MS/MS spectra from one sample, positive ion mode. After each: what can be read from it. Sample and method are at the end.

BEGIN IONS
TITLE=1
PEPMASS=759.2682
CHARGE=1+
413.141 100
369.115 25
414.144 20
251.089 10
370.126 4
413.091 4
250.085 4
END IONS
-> Tentative formulas, best first: C38H47O14S+, score 0.51. The first would be C38H46O14S as [M+H]+. Under C38H47O14S+: fragment formulas: 413.141 C23H25O5S+, 369.115 C21H21O4S+, 251.089 C17H15S+. Retention 48 s.

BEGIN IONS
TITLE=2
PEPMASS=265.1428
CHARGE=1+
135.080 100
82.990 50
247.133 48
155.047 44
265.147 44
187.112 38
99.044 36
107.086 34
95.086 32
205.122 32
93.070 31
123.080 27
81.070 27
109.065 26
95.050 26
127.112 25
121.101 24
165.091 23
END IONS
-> C15H21O4+; most likely C15H20O4 as [M+H]+. No structure assigned. Retention 269 s.
Assigned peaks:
- 81.070 C6H9+
- 93.070 C7H9+
- 95.050 C6H7O+
- 95.086 C7H11+
- 99.044 C5H7O2+
- 107.086 C8H11+
- 109.065 C7H9O+
- 127.112 C8H15O+
- 165.091 C10H13O2+
- 187.112 C13H15O+ (loss of C2H6O3)
- 205.122 C13H17O2+ (loss of C2H4O2)
- 247.133 C15H19O3+ (loss of H2O)
- 265.147 C15H21O4+ (precursor)

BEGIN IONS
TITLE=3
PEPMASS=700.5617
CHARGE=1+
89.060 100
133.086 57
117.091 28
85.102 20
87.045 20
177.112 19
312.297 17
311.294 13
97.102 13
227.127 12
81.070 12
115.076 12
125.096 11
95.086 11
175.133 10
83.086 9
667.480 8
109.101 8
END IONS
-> Low-mass fragments fit 133.086 C6H13O3+, 117.091 C6H13O2+, 115.076 C6H11O2+, 109.101 C8H13+, 97.102 C7H13+, 95.086 C7H11+, 89.060 C4H9O2+, 87.045 C4H7O2+, 85.102 C6H13+, 83.086 C6H11+, 81.070 C6H9+. Possible markers: 133.086 (polyethylene glycol unit), 89.060 (polyethylene glycol unit). Retention 361 s.

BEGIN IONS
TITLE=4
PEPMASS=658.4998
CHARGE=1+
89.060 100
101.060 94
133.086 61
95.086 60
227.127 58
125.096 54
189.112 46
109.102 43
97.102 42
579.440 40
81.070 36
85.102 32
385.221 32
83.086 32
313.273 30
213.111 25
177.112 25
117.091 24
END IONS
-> Low-mass fragments fit 133.086 C6H13O3+, 117.091 C6H13O2+, 109.102 C8H13+, 101.060 C5H9O2+, 97.102 C7H13+, 95.086 C7H11+, 89.060 C4H9O2+, 85.102 C6H13+, 83.086 C6H11+, 81.070 C6H9+. Possible markers: 133.086 (polyethylene glycol unit), 89.060 (polyethylene glycol unit). Retention 365 s.

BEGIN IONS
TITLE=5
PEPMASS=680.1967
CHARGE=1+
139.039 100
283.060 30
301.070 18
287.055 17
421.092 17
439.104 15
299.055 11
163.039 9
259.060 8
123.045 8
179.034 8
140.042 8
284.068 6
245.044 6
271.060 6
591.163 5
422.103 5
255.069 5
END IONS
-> Low-mass fragments fit 139.039 C7H7O3+, 123.045 C7H7O2+. Retention 97 s.

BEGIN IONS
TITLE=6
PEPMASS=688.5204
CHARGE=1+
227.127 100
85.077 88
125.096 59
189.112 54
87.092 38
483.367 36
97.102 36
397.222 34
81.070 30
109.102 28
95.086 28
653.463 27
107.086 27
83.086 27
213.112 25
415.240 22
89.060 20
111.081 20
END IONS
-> Tentative composition C34H74NO12+. This spectrum alone may not be enough to confirm it. Retention 363 s.
Assigned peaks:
- 81.070 C6H9+
- 83.086 C6H11+
- 89.060 C4H9O2+
- 95.086 C7H11+
- 97.102 C7H13+
- 107.086 C8H11+
- 109.102 C8H13+
- 111.081 C7H11O+
- 189.112 C9H17O4+
- 213.112 C11H17O4+
- 227.127 C12H19O4+
Ranked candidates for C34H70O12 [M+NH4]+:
- 0.10 CCCCCCCCOCC(C)OCC(C)OCC(C)OCC(C)OCCOCCOCCOCCOCCOCCOCCO (in silico)
- 0.90 something else

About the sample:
Listed for the study as a whole: Homo sapiens, environmental samples
Acquired on: Orbitrap (Q-Exactive)
Preparation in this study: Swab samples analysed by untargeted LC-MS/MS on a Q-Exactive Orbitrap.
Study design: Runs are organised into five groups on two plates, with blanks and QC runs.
Sample metadata: material: swab
